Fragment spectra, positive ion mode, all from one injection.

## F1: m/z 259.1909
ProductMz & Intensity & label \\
83.049 & 0.120 & C5H7O+ (C9H20O3 lost) \\
101.060 & 0.856 & C5H9O2+ (C9H18O2 lost) \\
111.044 & 0.836 & C6H7O2+ (C8H20O2 lost) \\
129.055 & 1.000 & C6H9O3+ (C8H18O lost) \\
147.065 & 0.785 & C6H11O4+ (C8H16 lost) \\
241.159 & 0.024 &  \\
What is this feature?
[M+H]+ of C14H26O4; probably Mono(2-ethylhexyl) adipate, CCCCC(CC)COC(=O)CCCCC(=O)O or a near isomer. Confidence 0.82. It comes off at 10.1 min.
Candidates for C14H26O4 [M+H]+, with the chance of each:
  Mono(2-ethylhexyl) adipate, CCCCC(CC)COC(=O)CCCCC(=O)O: 20%
  Diisobutyl adipate, CC(C)COC(=O)CCCCC(=O)OCC(C)C: 4%
  something else: 76%

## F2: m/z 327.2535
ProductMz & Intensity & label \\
81.070 & 0.301 & C6H9+ \\
85.101 & 0.548 & C6H13+ \\
93.070 & 0.266 & C7H9+ \\
95.086 & 0.505 & C7H11+ \\
113.096 & 0.739 & C7H13O+ \\
121.101 & 0.612 & C9H13+ \\
139.112 & 0.462 & C9H15O+ (C10H20O3 lost) \\
147.044 & 0.468 &  \\
149.096 & 0.255 & C10H13O+ (C9H22O3 lost) \\
203.107 & 0.582 &  \\
211.123 & 0.248 &  \\
277.216 & 0.675 & C18H29O2+ (CH6O2 lost) \\
309.149 & 1.000 &  \\
309.243 & 0.315 & C19H33O3+ (H2O lost) \\
What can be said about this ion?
Likely formula C19H34O4 ([M+H]+, ion C19H35O4+). Confidence 0.90. It comes off at 10.1 min.

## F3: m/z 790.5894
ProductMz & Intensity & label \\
81.070 & 0.039 &  \\
83.049 & 0.058 & C5H7O+ \\
87.044 & 0.046 & C4H7O2+ \\
97.065 & 0.036 &  \\
99.080 & 0.084 & C6H11O+ \\
101.096 & 0.056 & C6H13O+ \\
115.076 & 0.209 & C6H11O2+ \\
117.091 & 1.000 & C6H13O2+ \\
127.075 & 0.054 & C7H11O2+ \\
157.122 & 0.037 &  \\
175.133 & 0.394 & C9H19O3+ \\
233.175 & 0.134 & C12H25O4+ \\
291.216 & 0.037 &  \\
304.300 & 0.032 &  \\
Annotation?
[M+NH4]+ of C39H80O14, probably CC(O)COC(C)COC(C)COC(C)COC(C)COC(C)COC(C)COC(C)COC(C)COC(C)COC(C)COC(C)COC(C)CO. Class: Organooxygen compounds. Confidence 0.75. It comes off at 10.1 min.
Candidates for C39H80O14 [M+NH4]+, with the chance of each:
  CC(O)COC(C)COC(C)COC(C)COC(C)COC(C)COC(C)COC(C)COC(C)COC(C)COC(C)COC(C)COC(C)CO: 75%
  something else: 25%

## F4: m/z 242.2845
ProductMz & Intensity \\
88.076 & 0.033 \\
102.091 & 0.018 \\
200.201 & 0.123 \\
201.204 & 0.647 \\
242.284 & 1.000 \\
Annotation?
Composition C16H36N+; not identified further. It comes off at 10.1 min.

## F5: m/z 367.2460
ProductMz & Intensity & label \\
81.070 & 0.089 & C6H9+ \\
93.070 & 0.057 & C7H9+ \\
95.086 & 0.096 & C7H11+ \\
105.070 & 0.052 & C8H9+ \\
107.086 & 0.070 & C8H11+ \\
109.101 & 0.070 & C8H13+ \\
119.085 & 0.058 & C9H11+ \\
121.101 & 0.080 & C9H13+ \\
133.101 & 0.049 & C10H13+ \\
135.117 & 0.049 & C10H15+ \\
278.220 & 0.167 &  \\
296.230 & 0.099 &  \\
314.194 & 0.054 &  \\
367.246 & 1.000 & C19H36NaO5+ precursor \\
Annotation?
Likely formula C19H36O5 ([M+Na]+, ion C19H36NaO5+). Another ion of the same compound would help confirm this. Confidence 0.89. It comes off at 10.1 min.

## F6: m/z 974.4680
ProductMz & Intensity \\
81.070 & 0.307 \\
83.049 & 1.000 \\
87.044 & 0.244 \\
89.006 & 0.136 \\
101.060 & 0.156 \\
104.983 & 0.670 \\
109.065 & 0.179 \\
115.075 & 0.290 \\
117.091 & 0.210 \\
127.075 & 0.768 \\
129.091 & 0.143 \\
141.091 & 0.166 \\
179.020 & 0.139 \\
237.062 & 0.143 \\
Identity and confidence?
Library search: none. No confident formula. Small ions: 141.091 C8H13O2+, 129.091 C7H13O2+, 127.075 C7H11O2+, 117.091 C6H13O2+, 115.075 C6H11O2+, 109.065 C7H9O+, 101.060 C5H9O2+, 87.044 C4H7O2+, 83.049 C5H7O+, 81.070 C6H9+. It comes off at 10.1 min.

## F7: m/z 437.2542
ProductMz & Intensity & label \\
95.086 & 0.611 & C7H11+ \\
107.086 & 0.629 & C8H11+ \\
109.101 & 0.946 & C8H13+ \\
121.101 & 0.548 & C9H13+ \\
135.117 & 0.540 & C10H15+ \\
137.096 & 0.830 & C9H13O+ \\
145.101 & 0.651 & C11H13+ \\
147.117 & 0.808 & C11H15+ \\
163.112 & 1.000 & C11H15O+ \\
165.127 & 0.784 & C11H17O+ \\
171.102 & 0.546 & C9H15O3+ \\
231.174 & 0.722 & C16H23O+ \\
271.206 & 0.830 & C19H27O+ (C5H10O6 lost) \\
299.201 & 0.647 & C20H27O2+ (C4H10O5 lost) \\
What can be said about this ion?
Likely formula C24H36O7 ([M+H]+, ion C24H37O7+). Confidence 0.71. It comes off at 10.2 min.

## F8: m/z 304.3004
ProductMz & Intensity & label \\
91.054 & 0.464 & C7H7+ \\
212.237 & 0.270 & C14H30N+ (C7H8 lost) \\
304.300 & 1.000 & C21H38N+ precursor \\
Annotation?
Benzododecinium, CCCCCCCCCCCC[N+](C)(C)Cc1ccccc1 or a close isomer (C21H38N, [M]+). Class: Benzene and substituted derivatives. Confidence 0.97. It comes off at 10.2 min.
Candidates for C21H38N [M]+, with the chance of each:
  Benzododecinium, CCCCCCCCCCCC[N+](C)(C)Cc1ccccc1: 97%
  something else: 3%

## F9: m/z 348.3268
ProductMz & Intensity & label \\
91.054 & 0.438 & C7H7+ \\
101.060 & 0.041 &  \\
111.044 & 0.215 &  \\
115.075 & 0.098 &  \\
121.101 & 0.037 & C9H13+ \\
129.055 & 0.091 &  \\
139.112 & 0.104 & C9H15O+ \\
143.070 & 0.126 &  \\
161.081 & 0.107 &  \\
171.138 & 0.061 &  \\
240.269 & 0.275 & C16H34N+ (C7H8O lost) \\
256.264 & 0.304 & C16H34NO+ (C7H8 lost) \\
317.196 & 0.040 &  \\
348.326 & 1.000 & C23H42NO+ precursor \\
Annotation?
Likely formula C23H42NO ([M]+, ion C23H42NO+). Class: Benzene and substituted derivatives. Confidence 0.87. It comes off at 10.2 min.

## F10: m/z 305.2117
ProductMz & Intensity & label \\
91.054 & 1.000 & C7H7+ \\
92.058 & 0.450 &  \\
95.086 & 0.107 & C7H11+ \\
107.086 & 0.097 & C8H11+ (C11H18O3 lost) \\
193.122 & 0.101 & C12H17O2+ (C7H12O lost) \\
212.237 & 0.250 &  \\
213.128 & 0.152 &  \\
213.241 & 0.568 &  \\
241.195 & 0.114 & C18H25+ (CH2O2 + H2O lost) \\
245.191 & 0.127 & C17H25O+ (C2H4O2 lost) \\
259.206 & 0.097 & C18H27O+ (CH2O2 lost) \\
269.190 & 0.573 & C19H25O+ (2 H2O lost) \\
287.201 & 0.471 & C19H27O2+ (H2O lost) \\
305.216 & 0.246 &  \\
What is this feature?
Likely formula C19H28O3 ([M+H]+, ion C19H29O3+). This scan alone may not settle the call. Confidence 0.88. It comes off at 10.2 min.

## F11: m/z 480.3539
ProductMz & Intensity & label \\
75.044 & 0.300 & C3H7O2+ \\
81.070 & 0.113 & C6H9+ \\
83.086 & 0.089 & C6H11+ \\
95.086 & 0.139 & C7H11+ \\
97.065 & 0.091 & C6H9O+ \\
99.081 & 0.094 & C6H11O+ \\
115.075 & 0.259 & C6H11O2+ \\
117.091 & 0.380 & C6H13O2+ \\
133.086 & 0.427 & C6H13O3+ \\
173.117 & 0.125 & C9H17O3+ \\
191.128 & 0.154 & C9H19O4+ \\
249.170 & 0.157 & C12H25O5+ \\
308.295 & 0.131 &  \\
339.290 & 1.000 & C21H39O3+ (C3H11NO5 lost) \\
What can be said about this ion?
Likely formula C24H46O8 ([M+NH4]+, ion C24H50NO8+). Confidence 0.85. It comes off at 10.3 min.

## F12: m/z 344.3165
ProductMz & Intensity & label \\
81.070 & 0.290 & C6H9+ \\
88.076 & 0.304 &  \\
93.070 & 0.298 & C7H9+ \\
95.086 & 1.000 & C7H11+ \\
103.075 & 0.301 & C5H11O2+ \\
109.101 & 0.306 & C8H13+ \\
133.101 & 0.265 & C10H13+ \\
134.081 & 0.540 &  \\
140.107 & 0.341 &  \\
141.091 & 0.275 & C8H13O2+ \\
158.117 & 0.473 & C8H16NO2+ (C12H26O lost) \\
159.102 & 0.572 & C8H15O3+ (C12H27N lost) \\
281.213 & 0.271 &  \\
309.207 & 0.274 &  \\
What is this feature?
Tentative composition C20H42NO3+. Confidence 0.79. It comes off at 10.3 min.

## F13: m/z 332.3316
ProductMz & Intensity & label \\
81.070 & 0.027 &  \\
91.054 & 0.121 & C7H7+ \\
95.086 & 0.041 & C7H11+ \\
107.086 & 0.021 &  \\
109.101 & 0.028 &  \\
117.070 & 0.035 &  \\
119.086 & 1.000 & C9H11+ \\
121.101 & 0.020 &  \\
136.112 & 0.053 & C9H14N+ (C14H28 lost) \\
212.237 & 0.183 & C14H30N+ (C9H12 lost) \\
269.174 & 0.062 &  \\
279.232 & 0.029 &  \\
332.332 & 0.894 & C23H42N+ precursor \\
What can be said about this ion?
[M]+ of C23H42N; a weak lead is dodecyl-[(4-ethylphenyl)methyl]-dimethylazanium, CCCCCCCCCCCC[N+](C)(C)Cc1ccc(CC)cc1 or something close to it. Class: Benzene and substituted derivatives. Confidence 0.70. It comes off at 10.3 min.
Candidates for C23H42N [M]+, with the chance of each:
  dodecyl-[(4-ethylphenyl)methyl]-dimethylazanium, CCCCCCCCCCCC[N+](C)(C)Cc1ccc(CC)cc1: 70%
  something else: 30%

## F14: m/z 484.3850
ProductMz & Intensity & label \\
83.086 & 0.041 & C6H11+ \\
85.101 & 0.228 & C6H13+ \\
87.044 & 0.042 & C4H7O2+ \\
89.060 & 1.000 & C4H9O2+ \\
117.091 & 0.055 & C6H13O2+ \\
131.071 & 0.028 &  \\
133.086 & 0.530 & C6H13O3+ \\
141.164 & 0.038 &  \\
177.112 & 0.182 & C8H17O4+ \\
185.190 & 0.030 &  \\
229.217 & 0.072 & C14H29O2+ \\
273.243 & 0.049 &  \\
327.202 & 0.112 & C14H31O8+ (C10H23N lost) \\
467.358 & 0.136 & C24H51O8+ (NH3 lost) \\
Identity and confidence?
[M+NH4]+ of C24H50O8; a weak lead is CCCCCCCCCCOCCOCCOCCOCCOCCOCCOCCO or something close to it. Class: Organooxygen compounds. Confidence 0.65. It comes off at 10.3 min.
Candidates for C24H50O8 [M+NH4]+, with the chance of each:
  CCCCCCCCCCOCCOCCOCCOCCOCCOCCOCCO: 65%
  something else: 35%

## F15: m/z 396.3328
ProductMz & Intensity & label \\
83.086 & 0.032 &  \\
85.101 & 0.224 & C6H13+ \\
89.060 & 1.000 & C4H9O2+ \\
107.070 & 0.023 &  \\
133.086 & 0.582 & C6H13O3+ \\
141.164 & 0.023 &  \\
151.097 & 0.038 &  \\
177.112 & 0.102 & C8H17O4+ \\
195.123 & 0.036 &  \\
229.217 & 0.045 &  \\
239.149 & 0.317 & C10H23O6+ (C10H23N lost) \\
378.317 & 0.020 &  \\
379.306 & 0.207 & C20H43O6+ (NH3 lost) \\
Identity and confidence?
[M+NH4]+ of C20H42O6; a weak lead is 2-[2-[2-[2-(2-decoxyethoxy)ethoxy]ethoxy]ethoxy]ethanol, CCCCCCCCCCOCCOCCOCCOCCOCCO or something close to it. Class: Organooxygen compounds. Confidence 0.51. It comes off at 10.4 min.
Candidates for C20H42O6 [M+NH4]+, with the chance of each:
  2-[2-[2-[2-(2-decoxyethoxy)ethoxy]ethoxy]ethoxy]ethanol, CCCCCCCCCCOCCOCCOCCOCCOCCO: 51%
  CCCCC(C)CCCCOCCOCCOCCOCCOCCO: 6%
  CCCCCCC(C)CCOCCOCCOCCOCCOCCO: 5%
  CC(C)CCCCCCCOCCOCCOCCOCCOCCO: 4%
  CCCCCC(C)CCCOCCOCCOCCOCCOCCO: 4%
  something else: 30%

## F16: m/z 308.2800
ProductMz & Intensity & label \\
85.101 & 0.236 & C6H13+ \\
89.060 & 1.000 &  \\
107.070 & 0.062 & C4H11O3+ \\
133.086 & 0.270 &  \\
151.097 & 0.716 & C6H15O4+ (C10H23N lost) \\
229.216 & 0.023 &  \\
291.253 & 0.209 & C16H35O4+ (NH3 lost) \\
Which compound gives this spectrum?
[M+NH4]+ of C16H34O4; a weak lead is 2-[2-(2-decoxyethoxy)ethoxy]ethanol, CCCCCCCCCCOCCOCCOCCO or something close to it. Class: Organooxygen compounds. Confidence 0.56. It comes off at 10.4 min.
Candidates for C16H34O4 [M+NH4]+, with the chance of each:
  2-[2-(2-decoxyethoxy)ethoxy]ethanol, CCCCCCCCCCOCCOCCOCCO: 56%
  2-[2-[2-(8-methylnonoxy)ethoxy]ethoxy]ethanol, CC(C)CCCCCCCOCCOCCOCCO: 11%
  something else: 33%

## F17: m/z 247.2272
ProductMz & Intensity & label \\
85.101 & 0.450 & C6H13+ (C8H18O3 lost) \\
89.060 & 1.000 &  \\
99.117 & 0.022 &  \\
107.070 & 0.677 & C4H11O3+ (C10H20 lost) \\
124.087 & 0.021 &  \\
229.160 & 0.032 &  \\
What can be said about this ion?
[M+H]+ of C14H30O3; a weak lead is 2-(2-decoxyethoxy)ethanol, CCCCCCCCCCOCCOCCO or something close to it. Class: Organooxygen compounds. Confidence 0.61. It comes off at 10.4 min.
Candidates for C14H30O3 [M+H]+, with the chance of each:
  2-(2-decoxyethoxy)ethanol, CCCCCCCCCCOCCOCCO: 61%
  2-[2-(8-methylnonoxy)ethoxy]ethanol, CC(C)CCCCCCCOCCOCCO: 5%
  something else: 34%

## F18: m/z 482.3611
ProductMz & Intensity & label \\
86.097 & 0.095 & C5H12N+ \\
104.107 & 1.000 & C5H14NO+ \\
125.000 & 0.059 & C2H6O4P+ \\
184.073 & 0.155 & C5H15NO4P+ \\
482.356 & 0.186 & C24H53NO6P+ precursor \\
Identity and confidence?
Probably LPC O-16:0, C24H52NO6P, as [M+H]+. Confidence 0.84. It comes off at 10.4 min.

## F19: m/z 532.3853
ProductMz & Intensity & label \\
87.044 & 0.086 & C4H7O2+ \\
89.060 & 1.000 &  \\
93.070 & 0.060 & C7H9+ \\
121.065 & 0.351 & C8H9O+ \\
133.086 & 0.590 &  \\
147.081 & 0.126 & C10H11O+ \\
165.091 & 0.284 & C10H13O2+ \\
177.112 & 0.181 &  \\
209.118 & 0.137 & C12H17O3+ \\
233.190 & 0.293 & C16H25O+ from *CCOc1ccc(C(C)(C)CC(C)(C)C)cc1 \\
277.216 & 0.397 & C18H29O2+ from *CCOCCOc1ccc(C(C)(C)CC(C)(C)C)cc1 \\
321.243 & 0.077 &  \\
403.233 & 0.243 & C20H35O8+ from *c1ccc(OCCOCCOCCOCCOCCOCCOCCO)cc1 \\
515.358 & 0.293 & C28H51O8+ (NH3 lost) \\
What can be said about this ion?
[M+NH4]+ of C28H50O8, probably CC(C)(C)CC(C)(C)c1ccc(OCCOCCOCCOCCOCCOCCOCCO)cc1. Class: Benzene and substituted derivatives. Confidence 0.74. It comes off at 10.4 min.
Candidates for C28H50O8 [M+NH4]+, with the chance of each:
  CC(C)(C)CC(C)(C)c1ccc(OCCOCCOCCOCCOCCOCCOCCO)cc1: 74%
  something else: 26%

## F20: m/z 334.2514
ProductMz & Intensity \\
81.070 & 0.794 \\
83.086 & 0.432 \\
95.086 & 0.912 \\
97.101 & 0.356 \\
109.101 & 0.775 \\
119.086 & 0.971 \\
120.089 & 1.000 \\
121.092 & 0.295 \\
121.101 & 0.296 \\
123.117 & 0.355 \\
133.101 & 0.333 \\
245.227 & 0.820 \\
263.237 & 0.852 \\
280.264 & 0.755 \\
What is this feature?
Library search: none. No confident formula. Small ions: 133.101 C10H13+, 123.117 C9H15+, 121.101 C9H13+, 119.086 C9H11+, 109.101 C8H13+, 97.101 C7H13+, 95.086 C7H11+, 83.086 C6H11+, 81.070 C6H9+. It comes off at 10.4 min.

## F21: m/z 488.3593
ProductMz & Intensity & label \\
87.044 & 0.073 & C4H7O2+ \\
89.060 & 1.000 &  \\
93.070 & 0.076 & C7H9+ \\
121.065 & 0.622 & C8H9O+ \\
133.086 & 0.696 &  \\
147.081 & 0.173 & C10H11O+ \\
165.091 & 0.493 & C10H13O2+ \\
177.112 & 0.209 &  \\
209.117 & 0.188 & C12H17O3+ \\
233.190 & 0.321 & C16H25O+ from *CCOc1ccc(C(C)(C)CC(C)(C)C)cc1 \\
277.216 & 0.421 &  \\
321.243 & 0.062 &  \\
359.207 & 0.663 & C18H31O7+ from *c1ccc(OCCOCCOCCOCCOCCOCCO)cc1 \\
471.332 & 0.386 & C26H47O7+ (NH3 lost) \\
Which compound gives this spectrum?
[M+NH4]+ of C26H46O7, probably CC(C)(C)CC(C)(C)c1ccc(OCCOCCOCCOCCOCCOCCO)cc1. Class: Benzene and substituted derivatives. Confidence 0.78. It comes off at 10.4 min.
Candidates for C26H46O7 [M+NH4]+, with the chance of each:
  CC(C)(C)CC(C)(C)c1ccc(OCCOCCOCCOCCOCCOCCO)cc1: 78%
  something else: 22%

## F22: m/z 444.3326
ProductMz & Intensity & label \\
89.060 & 0.629 &  \\
93.070 & 0.074 & C7H9+ \\
121.065 & 0.639 & C8H9O+ \\
133.086 & 0.514 &  \\
147.081 & 0.100 & C10H11O+ \\
165.091 & 0.462 & C10H13O2+ \\
177.113 & 0.093 &  \\
209.117 & 0.195 & C12H17O3+ \\
227.128 & 0.049 & C12H19O4+ \\
233.190 & 0.166 & C16H25O+ from *CCOc1ccc(C(C)(C)CC(C)(C)C)cc1 \\
271.154 & 0.039 &  \\
277.216 & 0.181 &  \\
315.181 & 1.000 & C16H27O6+ from *c1ccc(OCCOCCOCCOCCOCCO)cc1 \\
427.306 & 0.266 & C24H43O6+ (NH3 lost) \\
Identity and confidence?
[M+NH4]+ of C24H42O6, probably CC(C)(C)CC(C)(C)c1ccc(OCCOCCOCCOCCOCCO)cc1. Confidence 0.76. It comes off at 10.4 min.
Candidates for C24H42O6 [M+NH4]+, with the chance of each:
  CC(C)(C)CC(C)(C)c1ccc(OCCOCCOCCOCCOCCO)cc1: 76%
  something else: 24%

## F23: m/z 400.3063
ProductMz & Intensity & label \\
83.086 & 0.067 & C6H11+ \\
85.029 & 0.101 & C4H5O2+ \\
89.060 & 0.384 &  \\
101.096 & 0.078 & C6H13O+ \\
121.065 & 0.516 & C8H9O+ \\
133.086 & 0.205 &  \\
147.081 & 0.060 & C10H11O+ \\
165.091 & 0.373 & C10H13O2+ \\
199.073 & 0.172 &  \\
200.077 & 0.099 &  \\
209.117 & 0.094 & C12H17O3+ (C10H25NO2 lost) \\
271.154 & 1.000 & C14H23O5+ (C8H19N lost) \\
300.165 & 0.068 &  \\
383.280 & 0.094 & C22H39O5+ (NH3 lost) \\
Identity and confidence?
[M+NH4]+ of C22H38O5; a weak lead is Triton X-45(n=4), CC(C)(C)CC(C)(C)c1ccc(OCCOCCOCCOCCO)cc1 or something close to it. Confidence 0.51. It comes off at 10.4 min.
Candidates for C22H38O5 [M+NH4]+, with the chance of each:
  Triton X-45(n=4), CC(C)(C)CC(C)(C)c1ccc(OCCOCCOCCOCCO)cc1: 35%
  something else: 65%

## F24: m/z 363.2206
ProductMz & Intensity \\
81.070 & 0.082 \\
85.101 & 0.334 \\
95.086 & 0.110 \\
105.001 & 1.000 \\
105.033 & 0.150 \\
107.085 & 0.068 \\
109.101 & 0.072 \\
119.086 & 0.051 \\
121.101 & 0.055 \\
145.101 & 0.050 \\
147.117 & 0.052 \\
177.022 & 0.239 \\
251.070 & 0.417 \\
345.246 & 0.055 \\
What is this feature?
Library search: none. No confident formula. Small ions: 147.117 C11H15+, 145.101 C11H13+, 121.101 C9H13+, 119.086 C9H11+, 109.101 C8H13+, 107.085 C8H11+, 95.086 C7H11+, 85.101 C6H13+, 81.070 C6H9+. It comes off at 10.5 min.

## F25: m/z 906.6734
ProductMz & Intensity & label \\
81.070 & 0.078 & C6H9+ \\
83.049 & 0.136 & C5H7O+ \\
87.044 & 0.081 & C4H7O2+ \\
97.065 & 0.084 & C6H9O+ \\
99.081 & 0.137 & C6H11O+ \\
101.096 & 0.090 & C6H13O+ \\
104.983 & 0.060 &  \\
109.065 & 0.048 & C7H9O+ \\
115.076 & 0.329 & C6H11O2+ \\
117.091 & 1.000 & C6H13O2+ \\
127.075 & 0.106 & C7H11O2+ \\
157.123 & 0.060 & C9H17O2+ \\
175.133 & 0.442 & C9H19O3+ \\
233.175 & 0.150 & C12H25O4+ \\
Annotation?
[M+NH4]+ of C45H92O16, probably CC(O)COC(C)COC(C)COC(C)COC(C)COC(C)COC(C)COC(C)COC(C)COC(C)COC(C)COC(C)COC(C)COC(C)COC(C)CO. Class: Organooxygen compounds. Confidence 0.75. It comes off at 10.5 min.
Candidates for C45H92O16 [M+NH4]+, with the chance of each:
  CC(O)COC(C)COC(C)COC(C)COC(C)COC(C)COC(C)COC(C)COC(C)COC(C)COC(C)COC(C)COC(C)COC(C)COC(C)CO: 75%
  something else: 25%

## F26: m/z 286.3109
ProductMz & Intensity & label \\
83.086 & 0.077 & C6H11+ \\
95.086 & 0.088 & C7H11+ (C11H29NO lost) \\
109.101 & 0.278 & C8H13+ (C10H27NO lost) \\
111.117 & 0.079 & C8H15+ (C10H25NO lost) \\
121.101 & 0.069 &  \\
123.117 & 0.196 & C9H15+ (C9H25NO lost) \\
127.112 & 0.078 & C8H15O+ (C10H25N lost) \\
137.133 & 0.127 & C10H17+ (C8H23NO lost) \\
149.132 & 0.071 &  \\
191.179 & 0.096 &  \\
233.226 & 0.079 &  \\
268.300 & 0.091 & C18H38N+ (H2O lost) \\
269.248 & 0.157 &  \\
286.311 & 1.000 & C18H40NO+ precursor \\
Which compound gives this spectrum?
Tentative composition C18H40NO+. Confidence 0.65. It comes off at 10.5 min.

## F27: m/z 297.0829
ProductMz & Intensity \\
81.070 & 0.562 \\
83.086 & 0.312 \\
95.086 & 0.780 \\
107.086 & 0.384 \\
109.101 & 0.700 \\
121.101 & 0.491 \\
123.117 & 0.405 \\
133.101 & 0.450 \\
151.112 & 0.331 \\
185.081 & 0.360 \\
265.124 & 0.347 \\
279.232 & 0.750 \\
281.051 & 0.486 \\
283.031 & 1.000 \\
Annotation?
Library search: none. No confident formula. Small ions: 133.101 C10H13+, 107.086 C8H11+, 95.086 C7H11+, 83.086 C6H11+, 81.070 C6H9+. It comes off at 10.5 min.

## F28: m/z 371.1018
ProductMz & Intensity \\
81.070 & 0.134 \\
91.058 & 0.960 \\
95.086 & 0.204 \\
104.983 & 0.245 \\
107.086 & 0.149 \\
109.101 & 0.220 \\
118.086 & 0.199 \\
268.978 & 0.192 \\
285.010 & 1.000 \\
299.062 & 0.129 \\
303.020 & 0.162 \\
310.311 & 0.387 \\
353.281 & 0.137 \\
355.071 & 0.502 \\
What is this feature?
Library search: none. No confident formula. Small ions: 118.086 C5H12NO2+, 109.101 C8H13+, 107.086 C8H11+, 95.086 C7H11+, 81.070 C6H9+. It comes off at 10.5 min.

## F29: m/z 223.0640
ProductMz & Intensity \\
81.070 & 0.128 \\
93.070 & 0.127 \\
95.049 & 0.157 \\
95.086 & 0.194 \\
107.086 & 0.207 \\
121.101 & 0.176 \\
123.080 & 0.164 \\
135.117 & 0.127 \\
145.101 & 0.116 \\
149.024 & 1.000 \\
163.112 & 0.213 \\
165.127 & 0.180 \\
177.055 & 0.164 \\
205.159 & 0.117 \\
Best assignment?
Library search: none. No confident formula. Small ions: 107.086 C8H11+, 95.086 C7H11+, 95.049 C6H7O+, 93.070 C7H9+, 81.070 C6H9+. It comes off at 10.5 min.

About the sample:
Source given for the study: environmental samples
Mass spectrometer: Q Exactive
Preparation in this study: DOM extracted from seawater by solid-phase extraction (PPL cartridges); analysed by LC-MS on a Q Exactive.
This injection: method: Q Exactive LC-MS; material: coral reef seawater dissolved organic matter; extract: solid-phase extraction (PPL); setting: coral reef
Data set: DOM - Curacao Coral Reef
